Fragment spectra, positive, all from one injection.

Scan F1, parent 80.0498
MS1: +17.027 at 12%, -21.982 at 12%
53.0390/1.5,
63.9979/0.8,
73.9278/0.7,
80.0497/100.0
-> Ion formula C5H6N+; adduct and structure open. Elutes at 873 s. CE 40.

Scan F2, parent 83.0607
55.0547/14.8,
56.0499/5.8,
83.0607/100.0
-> Likely formula C4H6N2 ([M+H]+, ion C4H7N2+). Elutes at 870 s. CE 40.

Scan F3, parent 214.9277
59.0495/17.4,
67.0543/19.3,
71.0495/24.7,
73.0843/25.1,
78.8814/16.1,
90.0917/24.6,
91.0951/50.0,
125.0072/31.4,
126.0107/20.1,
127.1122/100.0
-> Ion formula CH6KO6P2+; adduct and structure open. This ion alone may not settle the call. The spectrum may be mixed. Elutes at 872 s. CE 40.

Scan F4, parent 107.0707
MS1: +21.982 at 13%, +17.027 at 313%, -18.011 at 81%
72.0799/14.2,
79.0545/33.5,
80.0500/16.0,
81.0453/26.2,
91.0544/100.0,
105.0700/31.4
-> Ion formula probably C4H11O3+. The call may need more than this one scan. Some main peaks are unassigned, so the spectrum may be mixed. Elutes at 871 s. CE 40.

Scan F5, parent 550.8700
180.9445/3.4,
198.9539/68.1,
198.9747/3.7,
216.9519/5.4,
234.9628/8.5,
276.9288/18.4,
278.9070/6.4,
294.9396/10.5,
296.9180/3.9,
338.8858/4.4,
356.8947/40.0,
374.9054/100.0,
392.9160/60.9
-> Likely inorganic or metal-containing ion. (p = 0.80) The spectrum may be mixed. Elutes at 872 s. CE 40.

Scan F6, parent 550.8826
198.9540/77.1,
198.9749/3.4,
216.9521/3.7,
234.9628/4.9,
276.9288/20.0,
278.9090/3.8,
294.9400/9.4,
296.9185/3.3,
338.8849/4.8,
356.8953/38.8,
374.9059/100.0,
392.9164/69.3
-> Likely inorganic or metal-containing ion. (p = 0.80) The spectrum may be mixed. Elutes at 870 s. CE 40.

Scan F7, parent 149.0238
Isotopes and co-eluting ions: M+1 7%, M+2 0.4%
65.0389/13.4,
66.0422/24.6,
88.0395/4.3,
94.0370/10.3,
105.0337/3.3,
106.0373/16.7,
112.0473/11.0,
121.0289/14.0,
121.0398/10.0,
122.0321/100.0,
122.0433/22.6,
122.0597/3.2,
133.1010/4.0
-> Ion formula probably C8H5O3+. Some main peaks are unassigned, so the spectrum may be mixed. Elutes at 872 s. CE 40.

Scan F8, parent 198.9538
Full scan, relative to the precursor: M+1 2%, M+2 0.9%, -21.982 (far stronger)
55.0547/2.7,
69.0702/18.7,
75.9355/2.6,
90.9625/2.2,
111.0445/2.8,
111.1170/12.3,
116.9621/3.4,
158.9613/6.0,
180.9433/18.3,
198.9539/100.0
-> Ion formula CH6NaO6P2+; adduct and structure open. Elutes at 872 s. CE 40.

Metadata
Instrument: Thermo Q Exactive HF-X Orbitrap
Run type: pooled QC
Method: positive ion data-dependent MS/MS
Sample: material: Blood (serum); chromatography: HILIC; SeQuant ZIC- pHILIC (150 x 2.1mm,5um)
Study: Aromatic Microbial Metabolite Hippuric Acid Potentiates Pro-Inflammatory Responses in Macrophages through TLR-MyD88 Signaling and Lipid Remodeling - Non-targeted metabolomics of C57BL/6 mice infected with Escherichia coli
